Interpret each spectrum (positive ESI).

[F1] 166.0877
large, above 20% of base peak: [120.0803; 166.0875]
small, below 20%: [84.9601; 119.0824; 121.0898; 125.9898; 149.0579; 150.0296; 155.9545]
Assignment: Ion C9H12NO2+, likely [M+H]+ of C9H11NO2; structure open. This scan alone may not settle the call. Confidence 0.84. Observed at 35 s.
Possible structures for C9H11NO2 [M+H]+ (probability): Phenylalanine, NC(Cc1ccccc1)C(=O)O 33% | none of these 67%
Annotated peaks: m/z 166.0875 precursor | m/z 149.0579 C9H9O2+ (loss of NH3) | m/z 120.0803 C8H10N+ (loss of CH2O2)

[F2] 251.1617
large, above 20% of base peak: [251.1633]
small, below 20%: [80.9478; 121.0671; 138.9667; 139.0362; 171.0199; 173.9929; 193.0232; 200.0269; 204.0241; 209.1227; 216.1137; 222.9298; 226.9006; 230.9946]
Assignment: Ion formula probably C13H24NaO3+. This scan alone may not settle the call. Observed at 229 s.

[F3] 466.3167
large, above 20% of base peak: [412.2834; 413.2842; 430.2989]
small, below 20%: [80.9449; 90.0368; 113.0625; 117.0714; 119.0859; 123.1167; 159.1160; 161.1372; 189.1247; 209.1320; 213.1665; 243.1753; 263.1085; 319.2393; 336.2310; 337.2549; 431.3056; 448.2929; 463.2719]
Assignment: Tentatively glycocholic acid, CC(CCC(=O)NCC(=O)O)C1CCC2C3C(O)CC4CC(O)CCC4(C)C3CC(O)C12C or a related isomer (C26H43NO6, [M+H]+). Class: Steroids and steroid derivatives. Confidence 0.56. Observed at 206 s.
Possible structures for C26H43NO6 [M+H]+ (probability): glycocholic acid, CC(CCC(=O)NCC(=O)O)C1CCC2C3C(O)CC4CC(O)CCC4(C)C3CC(O)C12C 7% | CC(CCC(=O)NCC(=O)O)C1CCC2C3(O)CCC4CC(O)CCC4(C)C3CC(O)C12C 6% | glycohyocholic acid, CC(CCC(=O)NCC(=O)O)C1CCC2C3C(O)C(O)C4CC(O)CCC4(C)C3CCC12C 4% | CC(CCC(=O)NCC(=O)O)C1CCC2C3CC(O)C4(O)CC(O)CCC4(C)C3CCC12C 3% | none of these 80%
Annotated peaks: m/z 412.2834 C26H38NO3+ (loss of 3 H2O) | m/z 337.2549 C17H37O6+ | m/z 336.2310 C23H30NO+ | m/z 319.2393 C24H31+ | m/z 243.1753 C17H23O+ | m/z 209.1320 C16H17+ | m/z 189.1247 C13H17O+ | m/z 159.1160 C12H15+ | m/z 123.1167 C9H15+ | m/z 119.0859 C9H11+

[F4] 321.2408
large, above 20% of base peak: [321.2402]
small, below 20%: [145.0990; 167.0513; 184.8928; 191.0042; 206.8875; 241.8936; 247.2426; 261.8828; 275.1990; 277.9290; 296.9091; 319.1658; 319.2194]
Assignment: Composition C20H33O3+; not identified further. This scan alone may not settle the call. Observed at 289 s.

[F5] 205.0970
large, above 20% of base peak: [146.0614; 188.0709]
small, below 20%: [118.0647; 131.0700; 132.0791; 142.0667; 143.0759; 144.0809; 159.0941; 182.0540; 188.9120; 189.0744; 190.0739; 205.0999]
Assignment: [M+H]+ of C11H12N2O2, probably Tryptophan, NC(Cc1c[nH]c2ccccc12)C(=O)O. This scan alone may not settle the call. Confidence 0.87. Observed at 76 s.
Possible structures for C11H12N2O2 [M+H]+ (probability): Tryptophan, NC(Cc1c[nH]c2ccccc12)C(=O)O 87% | none of these 13%
Annotated peaks: m/z 188.0709 C11H10NO2+ (loss of NH3) | m/z 144.0809 C10H10N+ (loss of CH3NO2) | m/z 132.0791 C9H10N+ (piece *Cc1c[nH]c2ccccc12) | m/z 118.0647 C8H8N+ (piece *c1c[nH]c2ccccc12)

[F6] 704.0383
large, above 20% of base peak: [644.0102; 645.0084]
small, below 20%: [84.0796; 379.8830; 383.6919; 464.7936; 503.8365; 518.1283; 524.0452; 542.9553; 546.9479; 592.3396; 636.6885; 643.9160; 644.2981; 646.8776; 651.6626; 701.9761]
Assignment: Losses from the precursor: C2H4O2 to 644.0102. Small ions: 84.0796 C5H10N+. Observed at 119 s.

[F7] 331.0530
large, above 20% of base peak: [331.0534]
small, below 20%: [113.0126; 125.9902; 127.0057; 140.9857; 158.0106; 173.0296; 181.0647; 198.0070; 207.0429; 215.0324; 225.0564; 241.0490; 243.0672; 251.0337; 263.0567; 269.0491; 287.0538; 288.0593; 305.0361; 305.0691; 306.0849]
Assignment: Unassigned. Observed at 19 s.

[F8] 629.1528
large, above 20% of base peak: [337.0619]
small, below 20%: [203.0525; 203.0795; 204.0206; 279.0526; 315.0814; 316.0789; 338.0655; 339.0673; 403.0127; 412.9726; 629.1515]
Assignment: Ranked ion formulas (unconfirmed): C30H29O15+, score 0.21. Observed at 17 s.

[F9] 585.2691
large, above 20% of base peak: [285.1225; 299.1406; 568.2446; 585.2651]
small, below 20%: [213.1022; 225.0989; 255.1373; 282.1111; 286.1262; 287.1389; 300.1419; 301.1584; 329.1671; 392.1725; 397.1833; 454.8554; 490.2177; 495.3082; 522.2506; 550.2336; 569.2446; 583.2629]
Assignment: Ion formula probably C33H37N4O6+. Confidence 0.55. Observed at 174 s.
Possible structures for C33H36N4O6 [M+H]+ (probability): C=CC1=C(C)C(=O)NC1=Cc1[nH]c(Cc2[nH]c(C=C3NC(=O)C(C)=C3C=C)c(C)c2CCC(=O)O)c(CCC(=O)O)c1C 5% | C=Cc1c(O)[nH]c(=Cc2[nH]c(Cc3[nH]c(C=c4[nH]c(O)c(C=C)c4=C)c(C)c3CCC(=O)O)c(CCC(=O)O)c2C)c1=C 4% | C=Cc1c(Cc2[nH]c(C=c3[nH]c(O)c(CCC(=O)O)c3=C)c(C)c2C=C)[nH]c(C=c2[nH]c(O)c(CCC(=O)O)c2=C)c1C 3% | none of these 88%
Annotated peaks: m/z 568.2446 C33H34N3O6+ (loss of NH3) | m/z 550.2336 C33H32N3O5+ (loss of H2O + NH3) | m/z 490.2177 C29H32NO6+ (loss of C4H5N3) | m/z 397.1833 C21H25N4O4+ | m/z 392.1725 C26H22N3O+ | m/z 329.1671 C15H25N2O6+ | m/z 301.1584 C22H21O+ | m/z 285.1225 C16H17N2O3+ | m/z 282.1111 C17H16NO3+ | m/z 255.1373 C17H19O2+ | m/z 213.1022 C13H13N2O+

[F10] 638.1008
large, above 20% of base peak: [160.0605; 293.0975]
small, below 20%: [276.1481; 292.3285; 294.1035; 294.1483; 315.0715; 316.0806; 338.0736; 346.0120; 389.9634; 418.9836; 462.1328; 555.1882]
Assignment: Ranked ion formulas (unconfirmed): C26H24NO18+, score 0.28. Observed at 26 s.

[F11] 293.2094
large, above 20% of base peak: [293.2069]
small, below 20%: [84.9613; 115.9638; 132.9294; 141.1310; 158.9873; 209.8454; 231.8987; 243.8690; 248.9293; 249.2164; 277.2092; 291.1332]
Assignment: Composition C18H29O3+; not identified further. This scan alone may not settle the call. Observed at 265 s.

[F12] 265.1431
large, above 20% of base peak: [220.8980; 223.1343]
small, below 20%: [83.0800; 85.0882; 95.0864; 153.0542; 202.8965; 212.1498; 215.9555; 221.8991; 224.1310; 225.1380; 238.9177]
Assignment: Ion formula probably C15H21O4+. Confidence 0.65. Observed at 256 s.
Annotated peaks: m/z 223.1343 C13H19O3+ (loss of C2H2O) | m/z 153.0542 C8H9O3+ | m/z 95.0864 C7H11+

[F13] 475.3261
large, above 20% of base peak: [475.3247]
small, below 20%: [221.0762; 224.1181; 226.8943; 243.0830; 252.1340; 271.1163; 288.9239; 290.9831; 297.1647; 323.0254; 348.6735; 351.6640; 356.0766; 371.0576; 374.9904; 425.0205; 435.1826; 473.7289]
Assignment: Ion formula probably C24H44N4NaO4+. Another ion of the same compound would help confirm this. Observed at 162 s.

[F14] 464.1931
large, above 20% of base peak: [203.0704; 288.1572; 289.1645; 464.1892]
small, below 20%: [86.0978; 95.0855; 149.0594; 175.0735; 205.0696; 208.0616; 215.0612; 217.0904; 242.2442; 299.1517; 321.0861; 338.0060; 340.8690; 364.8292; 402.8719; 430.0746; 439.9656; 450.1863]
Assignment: Ion C23H30NO9+, likely [M+H]+ of C23H29NO9; structure open. This scan alone may not settle the call. Confidence 0.90. Observed at 183 s.
Possible structures for C23H29NO9 [M+H]+ (probability): COc1cc(C=CC=CC(=O)N2CCCCC2)ccc1OC1OC(C(=O)O)C(O)C(O)C1O (in silico) 18% | none of these 82%
Annotated peaks: m/z 464.1892 precursor | m/z 289.1645 C14H25O6+ | m/z 288.1572 C17H22NO3+ | m/z 208.0616 C10H10NO4+ | m/z 205.0696 C8H13O6+ | m/z 203.0704 C12H11O3+ | m/z 175.0735 C11H11O2+ | m/z 149.0594 C9H9O2+ | m/z 95.0855 C7H11+

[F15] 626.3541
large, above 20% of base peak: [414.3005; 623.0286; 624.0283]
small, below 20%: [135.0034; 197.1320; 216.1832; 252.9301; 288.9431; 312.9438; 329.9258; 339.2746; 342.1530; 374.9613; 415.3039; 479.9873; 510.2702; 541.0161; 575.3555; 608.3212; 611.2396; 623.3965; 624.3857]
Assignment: Composition C32H52NO11+; not identified further. This scan alone may not settle the call. Some main peaks are unassigned, so the spectrum may be mixed. Observed at 205 s.

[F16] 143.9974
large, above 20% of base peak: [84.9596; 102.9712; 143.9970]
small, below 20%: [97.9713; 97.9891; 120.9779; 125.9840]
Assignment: Reads as inorganic or metal-containing ion. Confidence 0.80. Observed at 13 s.

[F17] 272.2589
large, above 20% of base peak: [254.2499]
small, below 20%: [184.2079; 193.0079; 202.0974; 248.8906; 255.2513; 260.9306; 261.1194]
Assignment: Ion formula probably C16H34NO2+. Observed at 225 s.

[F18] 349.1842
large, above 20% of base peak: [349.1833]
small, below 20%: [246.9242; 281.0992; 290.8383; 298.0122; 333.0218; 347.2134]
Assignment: Ion formula probably C14H30NaO8+. Another ion of the same compound would help confirm this. Observed at 139 s.

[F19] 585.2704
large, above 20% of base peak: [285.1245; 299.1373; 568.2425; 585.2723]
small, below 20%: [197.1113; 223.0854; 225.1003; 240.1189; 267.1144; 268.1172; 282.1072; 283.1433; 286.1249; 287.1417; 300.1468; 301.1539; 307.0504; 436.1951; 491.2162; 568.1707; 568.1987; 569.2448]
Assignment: Ion formula probably C33H37N4O6+. Class: Tetrapyrroles and derivatives. Confidence 0.84. Observed at 206 s.
Possible structures for C33H36N4O6 [M+H]+ (probability): C=CC1=C(C)C(=O)NC1=Cc1[nH]c(Cc2[nH]c(C=C3NC(=O)C(C)=C3C=C)c(C)c2CCC(=O)O)c(CCC(=O)O)c1C 9% | C=Cc1c(O)[nH]c(=Cc2[nH]c(Cc3[nH]c(C=c4[nH]c(O)c(C=C)c4=C)c(C)c3CCC(=O)O)c(CCC(=O)O)c2C)c1=C 5% | C=Cc1c(Cc2[nH]c(C=c3[nH]c(O)c(CCC(=O)O)c3=C)c(C)c2C=C)[nH]c(C=c2[nH]c(O)c(CCC(=O)O)c2=C)c1C 3% | none of these 83%
Annotated peaks: m/z 585.2723 precursor | m/z 568.2425 C33H34N3O6+ (loss of NH3) | m/z 491.2162 C28H31N2O6+ (loss of C5H6N2) | m/z 301.1539 C17H21N2O3+ | m/z 300.1468 C20H18N3+ | m/z 299.1373 C17H19N2O3+ | m/z 287.1417 C21H19O+ | m/z 283.1433 C17H19N2O2+ | m/z 282.1072 C12H16N3O5+ | m/z 268.1172 C13H18NO5+ | m/z 240.1189 C7H18N3O6+ | m/z 225.1003 C14H13N2O+ | m/z 223.0854 C14H11N2O+ | m/z 197.1113 C6H17N2O5+

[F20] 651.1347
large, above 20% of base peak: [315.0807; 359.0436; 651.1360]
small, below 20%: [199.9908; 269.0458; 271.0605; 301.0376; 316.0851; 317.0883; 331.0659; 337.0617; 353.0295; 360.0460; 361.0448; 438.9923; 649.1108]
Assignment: Ranked ion formulas (unconfirmed): C32H27O15+, score 0.36. Observed at 19 s.

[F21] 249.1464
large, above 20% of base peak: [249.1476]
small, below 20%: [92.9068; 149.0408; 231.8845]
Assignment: Composition C13H22NaO3+; not identified further. Another ion of the same compound would help confirm this. Observed at 215 s.

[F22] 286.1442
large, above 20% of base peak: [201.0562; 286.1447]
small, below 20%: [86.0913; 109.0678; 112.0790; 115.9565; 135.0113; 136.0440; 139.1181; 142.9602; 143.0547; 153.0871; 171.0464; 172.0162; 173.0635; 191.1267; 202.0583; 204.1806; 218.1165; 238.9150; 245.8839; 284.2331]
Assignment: Composition C17H20NO3+; not identified further. Observed at 235 s.

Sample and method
Source: Homo sapiens
Acquired on: maXis
Project: DrugMetabolism
Accession: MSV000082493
